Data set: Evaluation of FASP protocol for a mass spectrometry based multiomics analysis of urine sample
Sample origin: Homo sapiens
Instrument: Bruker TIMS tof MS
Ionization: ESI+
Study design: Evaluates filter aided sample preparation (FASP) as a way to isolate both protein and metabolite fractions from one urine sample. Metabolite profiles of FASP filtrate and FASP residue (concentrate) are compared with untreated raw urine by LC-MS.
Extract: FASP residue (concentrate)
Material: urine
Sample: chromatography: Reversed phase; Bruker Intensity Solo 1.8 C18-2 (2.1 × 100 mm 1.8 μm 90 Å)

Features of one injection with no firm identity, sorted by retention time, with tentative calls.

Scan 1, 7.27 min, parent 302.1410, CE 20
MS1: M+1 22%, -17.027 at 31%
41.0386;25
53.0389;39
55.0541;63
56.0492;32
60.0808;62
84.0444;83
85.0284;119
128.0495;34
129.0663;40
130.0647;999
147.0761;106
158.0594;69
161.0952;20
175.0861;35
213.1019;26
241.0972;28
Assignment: Fragments with one fitting formula: 130.0647 C9H8N+, 85.0284 C4H5O2+, 84.0444 C4H6NO+, 60.0808 C3H10N+, 55.0541 C4H7+. Tentative formulas, best first: C14H24NO4S+, score 0.37. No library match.

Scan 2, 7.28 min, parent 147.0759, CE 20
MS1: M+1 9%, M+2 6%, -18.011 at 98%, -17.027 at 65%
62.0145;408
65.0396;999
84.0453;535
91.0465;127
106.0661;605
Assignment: Tentative composition C5H11N2O3+. This scan alone may not settle the call.

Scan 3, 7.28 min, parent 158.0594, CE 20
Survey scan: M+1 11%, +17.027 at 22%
44.0129;652 (CH2NO+)
51.0269;680
55.0178;597 (C3H3O+)
63.0226;999 (C5H3+)
141.0752;250
141.0975;125
Assignment: Tentative composition C10H8NO+. Confidence 0.59.
Chance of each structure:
- C1=Cc2oc[n+]3cccc(c23)C1 as [M]+: 0.22
- C1=C2CC2=NOc2ccccc21 as [M+H]+: 0.04
- 4-(3-oxoprop-2-enyl)benzonitrile, N#Cc1ccc(CC=C=O)cc1 as [M+H]+: 0.04
- other: 0.70

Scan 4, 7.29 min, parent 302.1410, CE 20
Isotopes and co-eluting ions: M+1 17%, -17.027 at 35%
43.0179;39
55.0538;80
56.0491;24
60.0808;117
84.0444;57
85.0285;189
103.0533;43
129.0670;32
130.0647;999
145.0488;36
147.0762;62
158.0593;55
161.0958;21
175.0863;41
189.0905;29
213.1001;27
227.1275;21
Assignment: Tentative formulas, best first: C14H24NO4S+, score 0.77. Assuming C14H24NO4S+: fragment formulas: 158.0593 C10H8NO+, 130.0647 C9H8N+, 103.0533 C8H7+, 85.0285 C4H5O2+, 84.0444 C4H6NO+, 60.0808 C3H10N+, 55.0538 C4H7+. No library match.

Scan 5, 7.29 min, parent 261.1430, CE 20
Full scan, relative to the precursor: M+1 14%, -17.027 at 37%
41.0383;380 (C3H5+)
43.0179;94 (C2H3O+)
43.0579;93
45.0334;112 (C2H5O+)
53.0381;168 (C4H5+)
55.0540;379 (C4H7+)
56.0487;61 (C3H6N+)
57.0700;999 (C4H9+)
68.0503;202
69.0691;63 (C5H9+)
79.0531;107 (C6H7+)
84.0438;196 (C4H6NO+)
87.0798;62 (C5H11O+)
91.0536;72 (C7H7+)
105.0678;125
132.1023;127 (C6H14NO2+)
133.0986;64
147.0787;103
170.0443;430
189.0901;135
225.1102;79
226.1135;61
Assignment: Tentative composition C11H21N2O5+. This ion alone may not settle the call. Confidence 0.66.

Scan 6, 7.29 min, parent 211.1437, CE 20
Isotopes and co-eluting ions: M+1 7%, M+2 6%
41.0379;269 (C3H5+)
43.0180;197 (C2H3O+)
43.0530;93
43.0639;72
51.0232;99 (C4H3+)
53.0378;93 (C4H5+)
56.9654;120
69.0520;103
70.0648;999 (C4H8N+)
71.0688;87
81.0320;93
108.0192;75
114.0892;69
128.0765;118
138.1284;77
139.1361;91
141.0694;69
182.0575;69
183.1211;74
183.1506;82
194.1131;77
211.1453;262 (C11H19N2O2+ precursor)
Assignment: Tentatively Cyclo(proline-leucine), CC(C)CC1NC(=O)C2CCCN2C1=O or a related isomer (C11H18N2O2, [M+H]+). Class: Carboxylic acids and derivatives. Confidence 0.56.
Chance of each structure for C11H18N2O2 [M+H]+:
- Cyclo(proline-leucine), CC(C)CC1NC(=O)C2CCCN2C1=O: 0.56
- other: 0.44

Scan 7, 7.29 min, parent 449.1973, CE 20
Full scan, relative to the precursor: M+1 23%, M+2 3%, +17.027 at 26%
46.0696;21
59.0628;21
110.0695;30
163.0615;25
272.1277;27
273.1664;999 (C12H26NaO5+)
274.1701;156
314.1503;24
449.1979;314 (C18H34NaO11+ precursor)
Assignment: Tentative composition C18H34NaO11+. Confidence 0.57.

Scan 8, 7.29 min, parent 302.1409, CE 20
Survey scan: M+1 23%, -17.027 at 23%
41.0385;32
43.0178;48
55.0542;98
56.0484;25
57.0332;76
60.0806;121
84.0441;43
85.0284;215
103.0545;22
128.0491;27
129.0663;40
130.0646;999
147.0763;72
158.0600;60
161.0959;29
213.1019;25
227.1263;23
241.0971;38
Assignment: Fragments with one fitting formula: 130.0646 C9H8N+, 85.0284 C4H5O2+, 60.0806 C3H10N+, 57.0332 C3H5O+, 55.0542 C4H7+. Tentative formulas, best first: C14H24NO4S+, score 0.48. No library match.

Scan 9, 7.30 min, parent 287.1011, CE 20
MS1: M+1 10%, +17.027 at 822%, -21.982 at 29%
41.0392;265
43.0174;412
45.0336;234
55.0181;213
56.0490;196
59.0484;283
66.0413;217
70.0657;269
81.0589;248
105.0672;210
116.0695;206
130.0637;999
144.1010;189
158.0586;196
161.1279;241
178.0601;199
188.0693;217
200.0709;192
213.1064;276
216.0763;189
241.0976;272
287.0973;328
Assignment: Ion formula C15H15N2O4+; adduct and structure open. This ion alone may not settle the call.

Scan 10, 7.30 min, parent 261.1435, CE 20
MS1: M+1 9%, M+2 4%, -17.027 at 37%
41.0385;380 (C3H5+)
43.0179;64 (C2H3O+)
45.0333;131 (C2H5O+)
53.0378;40
55.0552;34
57.0699;999 (C4H9+)
68.0489;189 (C4H6N+)
69.0338;35
75.0229;49
76.0389;54 (C2H6NO2+)
77.0390;38
81.0353;38
84.0438;176 (C4H6NO+)
114.0546;73 (C5H8NO2+)
117.0549;35
130.0488;107 (C5H8NO3+)
142.0501;48 (C6H8NO3+)
161.0967;35
170.0440;424
175.0883;40
216.1270;43
226.1155;32
Assignment: [M+H]+ of C11H20N2O5; best candidate, uncertain: 5-amino-2-[(2-butoxyacetyl)amino]-5-oxopentanoic acid, CCCCOCC(=O)NC(CCC(N)=O)C(=O)O. Confidence 0.61.
Chance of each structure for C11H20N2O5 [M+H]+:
- 5-amino-2-[(2-butoxyacetyl)amino]-5-oxopentanoic acid, CCCCOCC(=O)NC(CCC(N)=O)C(=O)O: 0.61
- other: 0.39

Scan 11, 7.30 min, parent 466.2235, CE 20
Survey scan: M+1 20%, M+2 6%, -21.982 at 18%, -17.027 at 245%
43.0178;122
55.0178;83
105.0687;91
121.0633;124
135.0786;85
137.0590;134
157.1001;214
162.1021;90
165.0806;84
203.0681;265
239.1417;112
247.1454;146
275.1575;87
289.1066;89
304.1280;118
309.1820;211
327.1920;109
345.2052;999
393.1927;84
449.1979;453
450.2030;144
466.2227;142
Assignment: Losses from the precursor: NH3 to 449.1979. Fragments with one fitting formula: 162.1021 C9H12N3+, 157.1001 C12H13+, 55.0178 C3H3O+, 43.0178 C2H3O+. No formula scored well. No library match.

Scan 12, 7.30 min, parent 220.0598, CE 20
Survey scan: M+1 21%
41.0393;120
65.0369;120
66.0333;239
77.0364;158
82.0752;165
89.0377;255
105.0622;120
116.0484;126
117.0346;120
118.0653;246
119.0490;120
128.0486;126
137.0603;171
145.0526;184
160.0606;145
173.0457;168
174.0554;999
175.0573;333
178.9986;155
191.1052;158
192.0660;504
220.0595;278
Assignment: Tentative composition C11H10NO4+.

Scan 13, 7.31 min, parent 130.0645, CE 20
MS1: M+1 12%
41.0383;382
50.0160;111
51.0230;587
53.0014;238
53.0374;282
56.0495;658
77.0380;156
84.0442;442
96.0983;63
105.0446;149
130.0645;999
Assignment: Ion formula C9H8N+; adduct and structure open. This scan alone may not settle the call.

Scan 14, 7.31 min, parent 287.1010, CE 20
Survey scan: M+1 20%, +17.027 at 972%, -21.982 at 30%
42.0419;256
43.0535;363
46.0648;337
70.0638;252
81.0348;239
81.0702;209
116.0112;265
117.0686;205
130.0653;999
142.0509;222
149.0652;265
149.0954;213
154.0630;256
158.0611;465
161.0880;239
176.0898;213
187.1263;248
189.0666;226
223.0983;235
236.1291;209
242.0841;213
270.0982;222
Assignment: Tentative composition C15H15N2O4+. This ion alone may not settle the call.

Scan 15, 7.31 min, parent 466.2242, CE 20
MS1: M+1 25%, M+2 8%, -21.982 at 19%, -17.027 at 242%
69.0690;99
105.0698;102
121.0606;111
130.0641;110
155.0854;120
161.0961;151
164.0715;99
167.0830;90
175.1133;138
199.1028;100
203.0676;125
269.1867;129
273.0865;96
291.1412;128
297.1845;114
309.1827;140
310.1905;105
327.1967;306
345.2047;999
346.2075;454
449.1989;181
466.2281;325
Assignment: Losses from the precursor: NH3 to 449.1989. Fragments with one fitting formula: 155.0854 C12H11+, 130.0641 C9H8N+, 105.0698 C8H9+, 69.0690 C5H9+. No formula scored well. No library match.
